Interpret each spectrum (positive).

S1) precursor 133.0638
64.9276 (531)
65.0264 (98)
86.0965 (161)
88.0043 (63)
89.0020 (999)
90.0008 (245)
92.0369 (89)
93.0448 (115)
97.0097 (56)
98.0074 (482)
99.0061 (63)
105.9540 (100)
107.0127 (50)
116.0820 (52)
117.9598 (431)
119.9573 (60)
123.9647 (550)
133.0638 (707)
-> Small ions: 93.0448 C5H5N2+, 86.0965 C5H12N+. Possible markers: 86.0965 (leucine or isoleucine immonium). No confident formula. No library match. RT 8.3 min.

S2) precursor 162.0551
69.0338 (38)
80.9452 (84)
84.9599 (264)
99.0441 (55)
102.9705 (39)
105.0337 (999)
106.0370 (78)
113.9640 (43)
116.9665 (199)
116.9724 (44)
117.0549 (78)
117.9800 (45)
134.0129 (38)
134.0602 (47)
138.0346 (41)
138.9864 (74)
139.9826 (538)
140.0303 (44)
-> Ion formula C9H8NO2+; adduct and structure open. Much of the strong signal is not assigned to this ion. RT 1.7 min.

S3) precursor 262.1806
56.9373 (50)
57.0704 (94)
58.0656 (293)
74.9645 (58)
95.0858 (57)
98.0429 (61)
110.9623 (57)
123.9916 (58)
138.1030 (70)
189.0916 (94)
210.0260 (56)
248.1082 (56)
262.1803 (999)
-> Ion C16H24NO2+, likely [M+H]+ of C16H23NO2; structure open. RT 8.3 min.
Peak formulas, by exact mass: 262.1803 = C16H24NO2+ (precursor); 189.0916 = C12H13O2+ (loss of C4H11N); 95.0858 = C7H11+; 58.0656 = C3H8N+; 57.0704 = C4H9+

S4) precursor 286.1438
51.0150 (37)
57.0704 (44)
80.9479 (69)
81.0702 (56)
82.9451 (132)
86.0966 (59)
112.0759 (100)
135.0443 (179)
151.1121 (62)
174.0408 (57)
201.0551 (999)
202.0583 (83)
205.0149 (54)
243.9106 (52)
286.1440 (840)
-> [M+H]+ of C17H19NO3; best candidate, uncertain: Piperine, O=C(C=CC=Cc1ccc2c(c1)OCO2)N1CCCCC1. Class: Benzodioxoles. RT 4.6 min.
Peak formulas, by exact mass: 286.1440 = C17H20NO3+ (precursor); 201.0551 = C12H9O3+ (loss of C5H11N); 151.1121 = C10H15O+; 135.0443 = C8H7O2+; 112.0759 = C6H10NO+; 86.0966 = C5H12N+; 81.0702 = C6H9+; 57.0704 = C4H9+
Structure candidates for C17H19NO3 [M+H]+, most likely first: Piperine, O=C(C=CC=Cc1ccc2c(c1)OCO2)N1CCCCC1: 0.51; CC1CCCN1C(=O)C=CC=Cc1ccc2c(c1)OCO2: 0.03; something else: 0.46
